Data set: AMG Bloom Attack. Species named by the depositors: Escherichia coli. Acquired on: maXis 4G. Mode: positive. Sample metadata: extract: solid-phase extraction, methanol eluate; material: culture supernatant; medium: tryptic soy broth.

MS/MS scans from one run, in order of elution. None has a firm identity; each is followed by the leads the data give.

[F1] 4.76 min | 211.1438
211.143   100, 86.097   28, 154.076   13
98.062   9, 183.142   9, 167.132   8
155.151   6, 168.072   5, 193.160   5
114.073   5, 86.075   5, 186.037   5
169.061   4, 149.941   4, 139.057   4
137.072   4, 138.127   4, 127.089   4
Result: Tentative composition C11H19N2O2+.

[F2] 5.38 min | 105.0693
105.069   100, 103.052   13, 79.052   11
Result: Ion formula C8H9+; adduct and structure open. This scan alone may not settle the call.

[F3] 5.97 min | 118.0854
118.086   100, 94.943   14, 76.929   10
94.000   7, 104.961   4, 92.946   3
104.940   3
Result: Tentative composition C5H12NO2+.

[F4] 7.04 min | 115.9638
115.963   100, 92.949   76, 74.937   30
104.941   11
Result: Reads as inorganic or metal-containing ion. This scan alone may not settle the call. (p = 0.78)

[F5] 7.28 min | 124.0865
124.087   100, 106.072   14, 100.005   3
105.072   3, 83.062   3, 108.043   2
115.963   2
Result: Ion formula C6H10N3+; adduct and structure open. This scan alone may not settle the call.

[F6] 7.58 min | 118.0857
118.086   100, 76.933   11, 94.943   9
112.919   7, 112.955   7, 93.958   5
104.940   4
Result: Tentative composition C5H12NO2+. This scan alone may not settle the call.

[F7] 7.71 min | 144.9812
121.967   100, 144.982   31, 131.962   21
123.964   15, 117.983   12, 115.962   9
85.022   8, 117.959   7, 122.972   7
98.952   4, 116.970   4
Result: Reads as inorganic or metal-containing ion. (p = 0.80)

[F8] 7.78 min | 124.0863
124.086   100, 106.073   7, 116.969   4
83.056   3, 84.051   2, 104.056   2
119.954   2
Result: Ion formula C6H10N3+; adduct and structure open. This scan alone may not settle the call.

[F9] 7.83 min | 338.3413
338.340   100 = C22H44NO+ (precursor), 321.314   46 = C22H41O+ (loss of NH3), 83.084   35 = C6H11+
125.094   22, 303.309   22, 322.309   13 = C21H40NO+ (loss of CH4)
156.138   12 = C9H18NO+, 109.100   12 = C8H13+, 123.117   11 = C9H15+
153.129   11, 163.148   11 = C12H19+, 111.116   9 = C8H15+
221.230   9, 169.158   8 = C11H21O+, 184.170   8 = C11H22NO+
226.225   8, 149.125   8, 97.064   8 = C6H9O+
Result: A weak lead: FA 22:1 amide, C22H43NO, [M+H]+. (p = 0.62)

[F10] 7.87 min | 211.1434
211.145   100 = C11H19N2O2+ (precursor), 86.096   25 = C5H12N+, 98.059   9 = C5H8NO+
150.066   9, 155.160   8, 127.085   7 = C6H11N2O+ (loss of C5H8O)
150.126   6 = C10H16N+ (loss of CH3NO2), 193.131   6, 154.074   6
183.141   6, 168.074   5, 155.076   5
135.109   3
Result: Tentative composition C11H19N2O2+. (p = 0.64)

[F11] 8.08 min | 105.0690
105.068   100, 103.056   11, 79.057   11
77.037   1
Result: Ion formula C8H9+; adduct and structure open. This scan alone may not settle the call.

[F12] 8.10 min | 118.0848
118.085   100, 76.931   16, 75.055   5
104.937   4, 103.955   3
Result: Reads as inorganic or metal-containing ion. This scan alone may not settle the call. (p = 0.74)

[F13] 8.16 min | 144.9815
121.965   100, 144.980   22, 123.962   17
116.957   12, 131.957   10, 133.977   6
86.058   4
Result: Reads as inorganic or metal-containing ion. (p = 0.80)

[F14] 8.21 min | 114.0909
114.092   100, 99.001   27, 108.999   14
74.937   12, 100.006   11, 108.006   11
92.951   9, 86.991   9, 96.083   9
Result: Tentative composition C6H12NO+.

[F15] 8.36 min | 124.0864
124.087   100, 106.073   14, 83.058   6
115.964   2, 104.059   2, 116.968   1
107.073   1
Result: Ion formula C6H10N3+; adduct and structure open. This scan alone may not settle the call.
